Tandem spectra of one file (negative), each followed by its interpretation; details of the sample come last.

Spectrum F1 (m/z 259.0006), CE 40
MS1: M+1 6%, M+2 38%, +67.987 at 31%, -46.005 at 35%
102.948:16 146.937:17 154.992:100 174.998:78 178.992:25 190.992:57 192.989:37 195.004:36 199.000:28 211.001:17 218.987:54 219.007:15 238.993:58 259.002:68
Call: Neutral losses: HF to 238.993. Observed at 5.9 min.

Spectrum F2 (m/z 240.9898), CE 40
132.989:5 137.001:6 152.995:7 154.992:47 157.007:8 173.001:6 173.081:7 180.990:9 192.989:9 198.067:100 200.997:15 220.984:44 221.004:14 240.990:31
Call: Ion formula probably C8H2F5O3-. A better scan would help confirm this. The spectrum may be mixed. Observed at 5.9 min.

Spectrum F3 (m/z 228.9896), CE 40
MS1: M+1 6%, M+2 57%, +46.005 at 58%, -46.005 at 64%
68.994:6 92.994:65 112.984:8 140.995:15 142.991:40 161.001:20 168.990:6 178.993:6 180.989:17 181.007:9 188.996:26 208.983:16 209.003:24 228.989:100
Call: Composition C8F7-; not identified further. This ion alone may not settle the call. Observed at 5.9 min.

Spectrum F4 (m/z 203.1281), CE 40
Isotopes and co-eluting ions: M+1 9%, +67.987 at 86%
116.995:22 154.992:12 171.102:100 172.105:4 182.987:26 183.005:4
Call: Likely formula C10H20O4 ([M-H]-, ion C10H19O4-). (p = 0.90). Observed at 5.9 min.
Assigned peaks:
  171.102 C9H15O3- (loss of CH4O)

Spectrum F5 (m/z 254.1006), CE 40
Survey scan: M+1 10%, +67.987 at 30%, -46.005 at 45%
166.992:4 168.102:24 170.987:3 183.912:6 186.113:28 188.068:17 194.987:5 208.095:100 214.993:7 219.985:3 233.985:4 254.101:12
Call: Ion formula probably C10H17NNaO5-. This ion alone may not settle the call. (p = 0.81). Observed at 5.9 min.
Assigned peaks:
  168.102 C9H14NO2- (loss of CH3NaO3)
  186.113 C9H16NO3- (loss of CHNaO2)
  208.095 C9H15NNaO3- (loss of CH2O2)
  254.101 C10H17NNaO5- (precursor)

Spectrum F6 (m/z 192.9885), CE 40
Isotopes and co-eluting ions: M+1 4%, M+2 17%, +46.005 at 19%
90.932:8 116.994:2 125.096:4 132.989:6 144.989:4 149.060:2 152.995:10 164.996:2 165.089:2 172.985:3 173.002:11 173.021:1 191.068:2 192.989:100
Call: Ion formula probably C5F7-. This ion alone may not settle the call. Observed at 5.9 min.

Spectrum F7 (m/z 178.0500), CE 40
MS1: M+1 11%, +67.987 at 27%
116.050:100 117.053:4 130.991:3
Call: Candidate ion formulas, none certain: C9H8NO3- (score 0.91, explains 47%). If right, neutral C9H9NO3, [M-H]-. Observed at 5.9 min.

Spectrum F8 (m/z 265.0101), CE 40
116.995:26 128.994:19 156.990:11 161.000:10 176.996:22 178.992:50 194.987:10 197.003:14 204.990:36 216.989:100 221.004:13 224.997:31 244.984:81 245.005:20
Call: Ion formula probably C8H4F7O2-. This ion alone may not settle the call. (p = 0.88) The spectrum may be mixed. Observed at 6.0 min.
Assigned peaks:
  116.995 C5F3- (loss of C3H4F4O2)
  204.990 C6F7- (loss of C2H4O2)
  216.989 C7F7- (loss of CH4O2)
  221.004 C6H3F6O2- (loss of C2HF)
  245.005 C8H3F6O2- (loss of HF)

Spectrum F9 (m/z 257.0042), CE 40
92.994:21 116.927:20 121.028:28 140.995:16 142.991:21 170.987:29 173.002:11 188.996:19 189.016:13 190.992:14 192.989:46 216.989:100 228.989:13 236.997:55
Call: Neutral losses: HF to 236.997, CH2O2 + H2O to 192.989. The spectrum may be mixed. Observed at 5.9 min.

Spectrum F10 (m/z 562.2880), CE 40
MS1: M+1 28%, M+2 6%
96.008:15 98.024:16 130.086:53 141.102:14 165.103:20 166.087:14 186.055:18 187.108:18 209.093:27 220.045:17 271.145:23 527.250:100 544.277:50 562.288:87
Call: Neutral losses: H2O to 544.277, H2O + NH3 to 527.250. Candidate ion formulas, none certain: C32H40N3O6- (score 0.10, explains 100%). Observed at 6.0 min.

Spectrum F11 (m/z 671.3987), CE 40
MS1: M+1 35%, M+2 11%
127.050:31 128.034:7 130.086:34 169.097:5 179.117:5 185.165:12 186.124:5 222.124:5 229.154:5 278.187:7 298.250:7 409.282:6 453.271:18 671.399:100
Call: Candidate ion formulas, none certain: C36H55N4O8- (score 0.11, explains 100%). Observed at 5.9 min.

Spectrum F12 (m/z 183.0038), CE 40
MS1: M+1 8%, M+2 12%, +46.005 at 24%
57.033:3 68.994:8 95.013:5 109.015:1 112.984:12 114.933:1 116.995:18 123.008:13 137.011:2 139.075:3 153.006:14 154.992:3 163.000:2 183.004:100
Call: Tentatively 2,4-Dinitrophenol, O=[N+]([O-])c1ccc(O)c([N+](=O)[O-])c1 or a related isomer (C6H4N2O5, [M-H]-). Observed at 6.0 min.

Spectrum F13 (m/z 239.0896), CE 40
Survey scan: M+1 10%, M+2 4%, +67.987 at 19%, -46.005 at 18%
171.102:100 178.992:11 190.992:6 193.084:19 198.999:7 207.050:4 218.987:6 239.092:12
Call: Ion formula probably C10H16NaO5-. This ion alone may not settle the call. (p = 0.85). Observed at 5.9 min.
Assigned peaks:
  171.102 C9H15O3- (loss of CHNaO2)
  193.084 C9H14NaO3- (loss of CH2O2)

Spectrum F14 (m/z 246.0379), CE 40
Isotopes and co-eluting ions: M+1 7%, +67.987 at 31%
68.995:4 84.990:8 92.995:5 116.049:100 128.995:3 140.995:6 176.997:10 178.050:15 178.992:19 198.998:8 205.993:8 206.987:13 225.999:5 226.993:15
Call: Ion formula probably C10H7F3NO3-. (p = 0.52). Observed at 5.9 min.
Possible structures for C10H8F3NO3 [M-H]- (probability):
  trifluoromethyl 2-benzamidoacetate, O=C(CNC(=O)c1ccccc1)OC(F)(F)F (16%)
  other (84%)
Assigned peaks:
  68.995 CF3- (loss of C9H7NO3)
  84.990 CF3O- (loss of C9H7NO2)
  92.995 C3F3- (loss of C7H7NO3)
  198.998 C9H2F3O2- (loss of CH5NO)

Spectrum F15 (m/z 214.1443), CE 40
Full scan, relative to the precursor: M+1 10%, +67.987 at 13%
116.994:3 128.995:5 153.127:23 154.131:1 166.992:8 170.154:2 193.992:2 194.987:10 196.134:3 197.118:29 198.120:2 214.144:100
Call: Ion formula probably C11H20NO3-. (p = 0.68). Observed at 6.0 min.
Assigned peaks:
  153.127 C10H17O- (loss of CH3NO2)
  170.154 C10H20NO- (loss of CO2)
  196.134 C11H18NO2- (loss of H2O)
  197.118 C11H17O3- (loss of NH3)
  214.144 C11H20NO3- (precursor)

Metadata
Organism: Edwardsiella tarda
Acquired on: Agilent 6470A
Run details: treatment: exogenous L-arginine; medium: M9 minimal medium; strain: ATCC 15947; material: Bacterial cells; time: 5 h; sample source: Wild-type
Study: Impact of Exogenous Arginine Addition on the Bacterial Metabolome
